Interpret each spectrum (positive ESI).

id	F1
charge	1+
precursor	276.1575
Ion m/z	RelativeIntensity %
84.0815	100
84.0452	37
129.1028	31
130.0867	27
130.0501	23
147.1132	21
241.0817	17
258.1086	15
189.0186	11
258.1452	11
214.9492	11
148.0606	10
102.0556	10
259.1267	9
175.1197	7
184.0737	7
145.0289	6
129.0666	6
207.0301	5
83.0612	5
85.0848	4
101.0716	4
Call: Small ions: 147.1132 C6H15N2O2+, 130.0867 C6H12NO2+, 130.0501 C5H8NO3+, 129.1028 C6H13N2O+, 129.0666 C5H9N2O2+, 102.0556 C4H8NO2+, 84.0815 C5H10N+, 84.0452 C4H6NO+. tR 35 s.

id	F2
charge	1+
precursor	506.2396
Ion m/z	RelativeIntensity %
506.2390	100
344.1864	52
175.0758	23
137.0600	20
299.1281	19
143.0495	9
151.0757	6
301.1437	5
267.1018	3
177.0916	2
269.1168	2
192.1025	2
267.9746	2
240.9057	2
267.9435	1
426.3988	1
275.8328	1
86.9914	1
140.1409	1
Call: Ion formula probably C26H36NO9+. Estimated probability 0.77. tR 149 s.
Assigned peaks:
137.0600 C8H9O2+
143.0495 C10H7O+
151.0757 C9H11O2+
175.0758 C11H11O2+
177.0916 C11H13O2+
267.1018 C17H15O3+
299.1281 C18H19O4+
301.1437 C18H21O4+
344.1864 C20H26NO4+
506.2390 C26H36NO9+ precursor

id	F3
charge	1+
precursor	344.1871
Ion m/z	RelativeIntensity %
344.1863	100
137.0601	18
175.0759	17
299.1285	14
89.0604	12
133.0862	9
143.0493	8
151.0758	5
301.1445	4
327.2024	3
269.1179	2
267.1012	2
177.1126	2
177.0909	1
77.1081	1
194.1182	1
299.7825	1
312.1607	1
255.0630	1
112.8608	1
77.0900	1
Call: Likely Tembetarine, COc1ccc(CC2c3cc(O)c(OC)cc3CC[N+]2(C)C)cc1O or a close isomer (C20H26NO4, [M]+). Likely class: Isoquinolines and derivatives. Estimated probability 0.86. tR 169 s.
Assigned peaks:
137.0601 C8H9O2+
143.0493 C10H7O+
151.0758 C9H11O2+
175.0759 C11H11O2+
177.0909 C11H13O2+
194.1182 C11H16NO2+
269.1179 C17H17O3+
299.1285 C18H19O4+
301.1445 C18H21O4+
312.1607 C19H22NO3+
344.1863 C20H26NO4+ precursor
Candidates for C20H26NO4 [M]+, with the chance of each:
COc1cc(CC2c3cc(O)c(OC)cc3CC[N+]2(C)C)ccc1O: 6%
Tembetarine, COc1ccc(CC2c3cc(O)c(OC)cc3CC[N+]2(C)C)cc1O: 5%
COc1ccc(CC2c3cc(OC)c(O)cc3CC[N+]2(C)C)cc1O: 4%
something else: 85%

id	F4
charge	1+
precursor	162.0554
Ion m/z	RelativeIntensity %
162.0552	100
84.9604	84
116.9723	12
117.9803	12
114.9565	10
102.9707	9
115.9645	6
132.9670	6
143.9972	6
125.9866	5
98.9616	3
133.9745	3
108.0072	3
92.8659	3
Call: Reads as calcium adduct ion (CaC3H12N3O2+). Estimated probability 0.56. tR 172 s.

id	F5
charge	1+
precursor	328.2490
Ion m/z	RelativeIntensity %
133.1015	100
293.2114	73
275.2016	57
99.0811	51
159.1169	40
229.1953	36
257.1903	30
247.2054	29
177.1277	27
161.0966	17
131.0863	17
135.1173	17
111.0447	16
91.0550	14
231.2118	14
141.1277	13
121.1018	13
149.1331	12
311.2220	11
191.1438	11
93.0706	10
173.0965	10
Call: Ion C18H34NO4+, likely [M+NH4]+ of C18H30O4; structure open. Estimated probability 0.89. tR 322 s.
Assigned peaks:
91.0550 C7H7+
93.0706 C7H9+
99.0811 C6H11O+
111.0447 C6H7O2+
121.1018 C9H13+
131.0863 C10H11+
133.1015 C10H13+
135.1173 C10H15+
141.1277 C9H17O+
149.1331 C11H17+
159.1169 C12H15+
161.0966 C11H13O+
173.0965 C12H13O+
177.1277 C12H17O+
229.1953 C17H25+
231.2118 C17H27+
257.1903 C18H25O+
275.2016 C18H27O2+
311.2220 C18H31O4+

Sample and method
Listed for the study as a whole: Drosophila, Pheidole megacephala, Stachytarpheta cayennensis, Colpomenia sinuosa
MS platform: Q Exactive
Latitude and longitude as deposited: 21.63 N, 158.05 W
Extract: methanol-water (4:1)
Method: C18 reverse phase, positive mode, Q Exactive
Material: insect
Title: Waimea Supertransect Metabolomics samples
